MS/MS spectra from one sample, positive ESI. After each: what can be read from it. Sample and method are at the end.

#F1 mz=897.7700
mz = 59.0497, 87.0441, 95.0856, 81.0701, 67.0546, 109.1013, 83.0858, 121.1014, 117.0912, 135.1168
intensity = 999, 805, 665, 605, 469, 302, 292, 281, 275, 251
Best ion formula, uncertain: C57H102NO6+. RT = 7.6 min

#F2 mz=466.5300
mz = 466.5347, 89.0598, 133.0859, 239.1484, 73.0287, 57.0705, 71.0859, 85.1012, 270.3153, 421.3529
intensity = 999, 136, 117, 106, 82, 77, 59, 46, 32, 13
By mass alone: 89.0598 C4H9O2+, 85.1012 C6H13+, 73.0287 C3H5O2+, 71.0859 C5H11+, 57.0705 C4H9+. Often a marker: 89.0598 (polyethylene glycol unit); isomers are possible. No confident formula. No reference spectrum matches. RT = 7.2 min

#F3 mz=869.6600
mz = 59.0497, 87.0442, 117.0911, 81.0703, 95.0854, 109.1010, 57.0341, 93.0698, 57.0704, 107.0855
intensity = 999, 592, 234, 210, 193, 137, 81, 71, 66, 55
By mass alone: 117.0911 C6H13O2+, 109.1010 C8H13+, 107.0855 C8H11+, 95.0854 C7H11+, 93.0698 C7H9+, 87.0442 C4H7O2+, 81.0703 C6H9+, 59.0497 C3H7O+, 57.0704 C4H9+, 57.0341 C3H5O+. No confident formula. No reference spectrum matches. RT = 7.3 min

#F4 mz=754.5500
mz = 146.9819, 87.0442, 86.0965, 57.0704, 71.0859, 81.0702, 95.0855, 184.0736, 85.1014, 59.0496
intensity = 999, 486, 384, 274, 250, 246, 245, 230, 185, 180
By mass alone: 95.0855 C7H11+, 87.0442 C4H7O2+, 86.0965 C5H12N+, 85.1014 C6H13+, 81.0702 C6H9+, 71.0859 C5H11+, 59.0496 C3H7O+, 57.0704 C4H9+. No confident formula. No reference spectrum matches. RT = 7.4 min

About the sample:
Species: Homo sapiens
MS platform: Q Exactive
Extract: ethanol-water (9:1)
Clinical group: healthy
Material: oral cavity
Method: C18 positive ESI, Q Exactive
Data set: Amerindians UrbanizationGradient
Keywords: feces, urine, skin, urban
